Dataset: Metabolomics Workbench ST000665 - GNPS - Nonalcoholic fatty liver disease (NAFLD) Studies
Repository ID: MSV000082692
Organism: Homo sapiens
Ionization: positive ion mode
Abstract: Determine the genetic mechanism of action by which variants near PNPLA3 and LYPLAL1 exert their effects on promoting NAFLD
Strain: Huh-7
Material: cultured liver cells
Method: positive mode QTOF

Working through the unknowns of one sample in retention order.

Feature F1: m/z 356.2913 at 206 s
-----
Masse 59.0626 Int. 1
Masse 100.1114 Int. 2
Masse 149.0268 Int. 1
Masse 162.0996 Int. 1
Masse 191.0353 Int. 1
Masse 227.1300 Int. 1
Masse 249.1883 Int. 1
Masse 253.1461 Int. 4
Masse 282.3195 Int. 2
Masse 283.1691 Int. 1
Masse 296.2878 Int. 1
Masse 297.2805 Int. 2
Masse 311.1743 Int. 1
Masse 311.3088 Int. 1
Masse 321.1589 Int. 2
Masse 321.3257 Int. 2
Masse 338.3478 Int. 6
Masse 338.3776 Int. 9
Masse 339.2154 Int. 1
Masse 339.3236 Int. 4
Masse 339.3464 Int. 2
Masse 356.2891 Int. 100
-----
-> Low-mass fragments fit 100.1114 C6H14N+.

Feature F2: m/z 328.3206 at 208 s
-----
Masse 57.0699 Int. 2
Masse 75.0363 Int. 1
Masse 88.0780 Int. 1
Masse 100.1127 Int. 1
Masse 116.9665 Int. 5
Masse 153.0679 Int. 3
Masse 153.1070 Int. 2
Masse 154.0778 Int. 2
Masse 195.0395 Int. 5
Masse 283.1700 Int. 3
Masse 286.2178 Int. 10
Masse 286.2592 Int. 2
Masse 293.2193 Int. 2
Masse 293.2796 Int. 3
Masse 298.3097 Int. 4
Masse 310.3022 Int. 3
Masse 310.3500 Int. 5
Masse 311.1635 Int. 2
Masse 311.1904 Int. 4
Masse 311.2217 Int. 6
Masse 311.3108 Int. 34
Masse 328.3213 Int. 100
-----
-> Ion formula probably C20H42NO2+.

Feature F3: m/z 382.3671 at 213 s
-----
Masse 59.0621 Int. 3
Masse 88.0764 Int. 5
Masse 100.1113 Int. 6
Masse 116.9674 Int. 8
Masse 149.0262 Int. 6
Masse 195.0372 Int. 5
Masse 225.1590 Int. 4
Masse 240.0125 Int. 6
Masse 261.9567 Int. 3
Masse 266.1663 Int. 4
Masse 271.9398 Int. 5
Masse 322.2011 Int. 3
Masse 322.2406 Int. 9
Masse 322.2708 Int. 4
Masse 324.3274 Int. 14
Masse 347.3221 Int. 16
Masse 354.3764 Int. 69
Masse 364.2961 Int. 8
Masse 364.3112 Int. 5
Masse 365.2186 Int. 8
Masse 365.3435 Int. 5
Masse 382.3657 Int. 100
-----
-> Ion formula probably C24H48NO2+.

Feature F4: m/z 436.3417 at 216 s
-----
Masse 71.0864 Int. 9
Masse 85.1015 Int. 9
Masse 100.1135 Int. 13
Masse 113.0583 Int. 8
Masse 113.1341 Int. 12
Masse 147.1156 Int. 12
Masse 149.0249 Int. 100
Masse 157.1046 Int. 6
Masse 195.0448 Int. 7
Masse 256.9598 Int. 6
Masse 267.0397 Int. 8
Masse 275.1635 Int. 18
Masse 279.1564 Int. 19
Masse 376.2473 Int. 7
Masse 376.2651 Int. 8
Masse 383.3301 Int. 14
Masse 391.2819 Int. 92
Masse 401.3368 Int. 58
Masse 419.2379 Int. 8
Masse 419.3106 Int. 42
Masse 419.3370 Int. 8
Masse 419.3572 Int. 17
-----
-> Low-mass fragments fit 85.1015 C6H13+, 71.0864 C5H11+.

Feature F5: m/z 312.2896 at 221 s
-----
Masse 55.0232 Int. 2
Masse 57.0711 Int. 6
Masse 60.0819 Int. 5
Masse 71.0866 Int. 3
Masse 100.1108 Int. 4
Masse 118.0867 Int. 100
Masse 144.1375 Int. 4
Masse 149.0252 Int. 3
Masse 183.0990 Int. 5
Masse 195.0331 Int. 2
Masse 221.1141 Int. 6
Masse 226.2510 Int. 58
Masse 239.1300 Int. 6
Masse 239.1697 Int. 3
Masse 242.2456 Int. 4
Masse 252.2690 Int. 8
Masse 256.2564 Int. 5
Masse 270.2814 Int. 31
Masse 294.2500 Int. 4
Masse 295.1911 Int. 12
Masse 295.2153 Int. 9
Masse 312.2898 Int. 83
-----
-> Ion formula probably C19H38NO2+. This scan alone may not settle the call.

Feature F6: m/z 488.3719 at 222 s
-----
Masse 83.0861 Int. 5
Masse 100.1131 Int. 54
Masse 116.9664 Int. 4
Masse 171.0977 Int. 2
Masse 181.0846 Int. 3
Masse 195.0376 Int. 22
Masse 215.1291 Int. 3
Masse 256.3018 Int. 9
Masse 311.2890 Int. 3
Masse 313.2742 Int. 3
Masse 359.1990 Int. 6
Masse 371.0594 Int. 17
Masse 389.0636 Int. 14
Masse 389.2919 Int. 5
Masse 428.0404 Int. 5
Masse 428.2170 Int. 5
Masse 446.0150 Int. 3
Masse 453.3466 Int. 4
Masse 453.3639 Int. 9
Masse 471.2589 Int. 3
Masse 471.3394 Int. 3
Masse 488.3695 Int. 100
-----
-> Low-mass fragments fit 100.1131 C6H14N+, 83.0861 C6H11+.

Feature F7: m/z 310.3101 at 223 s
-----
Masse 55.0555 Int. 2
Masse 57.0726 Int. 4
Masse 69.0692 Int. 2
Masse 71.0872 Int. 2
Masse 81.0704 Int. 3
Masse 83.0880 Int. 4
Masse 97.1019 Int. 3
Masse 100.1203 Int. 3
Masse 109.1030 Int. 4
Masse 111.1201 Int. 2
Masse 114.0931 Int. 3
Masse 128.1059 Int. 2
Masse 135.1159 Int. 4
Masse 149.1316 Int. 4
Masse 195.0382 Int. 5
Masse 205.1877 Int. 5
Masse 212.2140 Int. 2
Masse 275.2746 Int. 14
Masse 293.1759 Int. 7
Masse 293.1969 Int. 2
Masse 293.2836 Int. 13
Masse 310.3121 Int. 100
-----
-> Composition C20H40NO+; not identified further.

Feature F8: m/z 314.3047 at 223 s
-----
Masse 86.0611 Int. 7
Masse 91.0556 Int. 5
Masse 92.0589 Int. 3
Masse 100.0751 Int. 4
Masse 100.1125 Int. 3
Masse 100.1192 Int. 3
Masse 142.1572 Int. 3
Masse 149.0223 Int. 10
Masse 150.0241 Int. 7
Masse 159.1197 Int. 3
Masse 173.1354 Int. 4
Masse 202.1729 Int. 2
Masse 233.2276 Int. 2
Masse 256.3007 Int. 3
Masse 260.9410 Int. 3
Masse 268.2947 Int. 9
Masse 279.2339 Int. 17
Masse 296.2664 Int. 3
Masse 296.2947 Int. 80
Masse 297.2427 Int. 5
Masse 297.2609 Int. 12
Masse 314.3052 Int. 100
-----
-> Ion C19H40NO2+, likely [M+H]+ of C19H39NO2; structure open. This scan alone may not settle the call.
Peaks: 86.0611 C4H8NO+; 100.0751 C5H10NO+; 100.1125 C6H14N+; 256.3007 C17H38N+; 296.2947 C19H38NO+; 314.3052 C19H40NO2+ (precursor)

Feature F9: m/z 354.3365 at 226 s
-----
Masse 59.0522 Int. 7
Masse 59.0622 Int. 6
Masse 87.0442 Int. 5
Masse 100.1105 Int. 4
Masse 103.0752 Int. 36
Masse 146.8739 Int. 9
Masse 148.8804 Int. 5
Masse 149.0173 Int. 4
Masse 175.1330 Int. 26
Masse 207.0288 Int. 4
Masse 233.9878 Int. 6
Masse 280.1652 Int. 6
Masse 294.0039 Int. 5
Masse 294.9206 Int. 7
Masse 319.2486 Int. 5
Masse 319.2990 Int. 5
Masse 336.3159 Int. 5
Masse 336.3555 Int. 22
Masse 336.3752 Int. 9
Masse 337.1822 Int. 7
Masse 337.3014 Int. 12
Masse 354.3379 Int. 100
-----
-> Low-mass fragments fit 87.0442 C4H7O2+.

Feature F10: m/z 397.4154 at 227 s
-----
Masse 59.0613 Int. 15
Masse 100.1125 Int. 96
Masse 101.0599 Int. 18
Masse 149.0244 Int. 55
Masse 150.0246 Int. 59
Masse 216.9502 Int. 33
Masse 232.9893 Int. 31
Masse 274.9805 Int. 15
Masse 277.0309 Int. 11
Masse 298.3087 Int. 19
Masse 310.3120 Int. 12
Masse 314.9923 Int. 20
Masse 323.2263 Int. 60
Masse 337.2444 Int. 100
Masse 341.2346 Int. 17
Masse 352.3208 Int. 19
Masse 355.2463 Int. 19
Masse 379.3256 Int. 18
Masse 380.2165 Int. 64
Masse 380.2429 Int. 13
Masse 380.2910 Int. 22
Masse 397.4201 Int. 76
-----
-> Ion formula probably C25H53N2O+. This scan alone may not settle the call.

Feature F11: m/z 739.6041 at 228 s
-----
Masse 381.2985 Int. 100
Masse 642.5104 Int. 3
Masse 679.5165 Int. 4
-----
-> Likely the lipid MG 18:0 (C21H42O4, [2M+Na]+). This ion alone may not settle the call.

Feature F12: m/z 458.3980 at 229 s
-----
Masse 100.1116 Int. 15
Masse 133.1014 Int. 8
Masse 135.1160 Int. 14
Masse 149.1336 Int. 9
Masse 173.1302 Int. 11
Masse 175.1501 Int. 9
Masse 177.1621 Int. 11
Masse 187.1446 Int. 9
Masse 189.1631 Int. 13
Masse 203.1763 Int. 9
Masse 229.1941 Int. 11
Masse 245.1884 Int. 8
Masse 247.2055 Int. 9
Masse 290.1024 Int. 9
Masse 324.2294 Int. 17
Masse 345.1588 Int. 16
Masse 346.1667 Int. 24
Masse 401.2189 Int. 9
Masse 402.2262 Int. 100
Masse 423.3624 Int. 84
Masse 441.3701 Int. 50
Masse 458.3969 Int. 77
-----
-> Ion formula probably C30H52NO2+. This scan alone may not settle the call.
Peaks: 100.1116 C6H14N+; 133.1014 C10H13+; 135.1160 C10H15+; 149.1336 C11H17+; 189.1631 C14H21+; 229.1941 C17H25+; 247.2055 C17H27O+; 423.3624 C30H47O+; 441.3701 C30H49O2+; 458.3969 C30H52NO2+ (precursor)

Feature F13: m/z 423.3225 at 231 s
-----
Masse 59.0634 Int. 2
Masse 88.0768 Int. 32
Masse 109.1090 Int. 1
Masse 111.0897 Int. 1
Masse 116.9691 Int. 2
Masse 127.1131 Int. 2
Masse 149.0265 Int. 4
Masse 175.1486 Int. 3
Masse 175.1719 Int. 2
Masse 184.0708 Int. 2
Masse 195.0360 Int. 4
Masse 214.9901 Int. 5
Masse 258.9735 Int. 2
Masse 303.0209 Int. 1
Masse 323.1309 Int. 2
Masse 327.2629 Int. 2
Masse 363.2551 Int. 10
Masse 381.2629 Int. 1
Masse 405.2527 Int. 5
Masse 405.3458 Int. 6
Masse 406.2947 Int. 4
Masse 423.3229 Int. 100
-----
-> Composition C27H44NaO2+; not identified further. This ion alone may not settle the call.

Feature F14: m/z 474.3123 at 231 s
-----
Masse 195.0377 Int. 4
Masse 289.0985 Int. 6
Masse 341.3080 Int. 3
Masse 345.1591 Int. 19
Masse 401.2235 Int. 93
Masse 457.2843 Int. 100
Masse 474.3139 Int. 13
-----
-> Tentative formulas, best first: C30H40N3O2+ (score 0.20, explains 83%).

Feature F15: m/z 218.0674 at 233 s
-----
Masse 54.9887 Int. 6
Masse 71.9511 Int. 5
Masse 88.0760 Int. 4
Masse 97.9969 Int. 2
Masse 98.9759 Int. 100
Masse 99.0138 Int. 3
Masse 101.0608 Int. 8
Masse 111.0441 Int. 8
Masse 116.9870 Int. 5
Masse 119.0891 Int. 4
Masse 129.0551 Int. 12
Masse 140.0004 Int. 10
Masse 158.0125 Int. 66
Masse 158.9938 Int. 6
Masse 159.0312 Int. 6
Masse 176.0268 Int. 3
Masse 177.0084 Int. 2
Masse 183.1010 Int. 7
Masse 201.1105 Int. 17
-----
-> Reads as calcium adduct ion (CaC7H16NO4+).

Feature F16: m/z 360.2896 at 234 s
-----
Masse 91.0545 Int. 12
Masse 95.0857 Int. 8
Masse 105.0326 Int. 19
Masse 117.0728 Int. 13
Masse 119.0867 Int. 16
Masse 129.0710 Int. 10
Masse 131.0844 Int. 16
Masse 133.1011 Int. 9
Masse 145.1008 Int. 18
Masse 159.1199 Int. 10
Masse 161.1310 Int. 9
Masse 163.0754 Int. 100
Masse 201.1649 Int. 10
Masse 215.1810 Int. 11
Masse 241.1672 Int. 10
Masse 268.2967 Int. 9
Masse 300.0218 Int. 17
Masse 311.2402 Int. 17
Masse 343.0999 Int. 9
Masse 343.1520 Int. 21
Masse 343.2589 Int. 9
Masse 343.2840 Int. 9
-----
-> Ion formula probably C23H38NO2+. This scan alone may not settle the call.
Peaks: 91.0545 C7H7+; 95.0857 C7H11+; 105.0326 C7H5O+; 119.0867 C9H11+; 129.0710 C10H9+; 133.1011 C10H13+; 145.1008 C11H13+; 163.0754 C10H11O2+; 201.1649 C15H21+; 215.1810 C16H23+

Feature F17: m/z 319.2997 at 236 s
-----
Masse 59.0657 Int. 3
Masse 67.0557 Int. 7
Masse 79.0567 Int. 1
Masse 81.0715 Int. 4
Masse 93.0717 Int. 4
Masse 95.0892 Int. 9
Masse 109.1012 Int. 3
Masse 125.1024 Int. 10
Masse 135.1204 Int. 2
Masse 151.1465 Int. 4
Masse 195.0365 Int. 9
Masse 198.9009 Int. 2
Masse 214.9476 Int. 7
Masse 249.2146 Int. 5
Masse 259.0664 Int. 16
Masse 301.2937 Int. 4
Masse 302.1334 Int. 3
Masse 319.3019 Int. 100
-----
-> Ion formula probably C22H39O+. This scan alone may not settle the call.

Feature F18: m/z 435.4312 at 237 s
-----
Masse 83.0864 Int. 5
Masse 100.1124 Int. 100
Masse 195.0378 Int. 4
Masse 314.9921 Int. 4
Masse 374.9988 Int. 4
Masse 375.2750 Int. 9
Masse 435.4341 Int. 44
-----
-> Ion C28H55N2O+, likely [M+H]+ of C28H54N2O; structure open.
Peaks: 83.0864 C6H11+; 100.1124 C6H14N+; 435.4341 C28H55N2O+ (precursor)

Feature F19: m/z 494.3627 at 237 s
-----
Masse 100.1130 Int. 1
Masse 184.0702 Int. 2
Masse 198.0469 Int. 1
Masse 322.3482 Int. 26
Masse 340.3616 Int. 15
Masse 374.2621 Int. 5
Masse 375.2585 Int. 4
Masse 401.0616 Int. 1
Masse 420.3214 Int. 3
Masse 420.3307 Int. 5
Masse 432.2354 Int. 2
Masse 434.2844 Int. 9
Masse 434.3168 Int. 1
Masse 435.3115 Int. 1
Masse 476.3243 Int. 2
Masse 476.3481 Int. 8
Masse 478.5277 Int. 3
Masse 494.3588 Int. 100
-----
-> Likely the lipid LPE O-20:1 (C25H52NO6P, [M+H]+).

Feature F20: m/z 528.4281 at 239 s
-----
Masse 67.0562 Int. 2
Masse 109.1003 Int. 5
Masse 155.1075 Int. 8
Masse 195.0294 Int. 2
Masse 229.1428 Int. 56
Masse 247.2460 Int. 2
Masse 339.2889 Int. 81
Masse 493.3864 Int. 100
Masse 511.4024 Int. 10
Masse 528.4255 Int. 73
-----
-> Ion C30H58NO6+, likely [M+NH4]+ of C30H54O6; structure open. Class: Glycerolipids.
Peaks: 109.1003 C8H13+; 155.1075 C9H15O2+; 229.1428 C12H21O4+; 339.2889 C21H39O3+; 493.3864 C30H53O5+; 511.4024 C30H55O6+; 528.4255 C30H58NO6+ (precursor)

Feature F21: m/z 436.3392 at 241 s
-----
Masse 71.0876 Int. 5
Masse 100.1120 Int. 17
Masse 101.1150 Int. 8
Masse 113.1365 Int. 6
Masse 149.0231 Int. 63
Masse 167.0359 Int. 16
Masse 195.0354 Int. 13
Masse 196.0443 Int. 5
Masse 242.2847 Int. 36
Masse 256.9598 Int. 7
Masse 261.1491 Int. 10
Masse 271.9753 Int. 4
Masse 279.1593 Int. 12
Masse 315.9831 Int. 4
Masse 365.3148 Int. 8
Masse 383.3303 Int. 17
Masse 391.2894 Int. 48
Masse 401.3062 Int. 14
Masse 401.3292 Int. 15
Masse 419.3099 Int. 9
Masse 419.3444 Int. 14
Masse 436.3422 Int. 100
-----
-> Ion formula probably C26H46NO4+. Class: Benzene and substituted derivatives.
Peaks: 149.0231 C8H5O3+; 242.2847 C16H36N+; 279.1593 C16H23O4+; 401.3062 C26H41O3+; 401.3292 C26H43NO2+•; 436.3422 C26H46NO4+ (precursor)

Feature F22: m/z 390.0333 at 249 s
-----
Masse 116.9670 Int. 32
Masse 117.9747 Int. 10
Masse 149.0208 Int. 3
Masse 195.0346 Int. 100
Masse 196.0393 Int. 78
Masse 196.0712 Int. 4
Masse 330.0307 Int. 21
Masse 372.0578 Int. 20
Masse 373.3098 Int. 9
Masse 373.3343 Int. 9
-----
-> Unassigned.
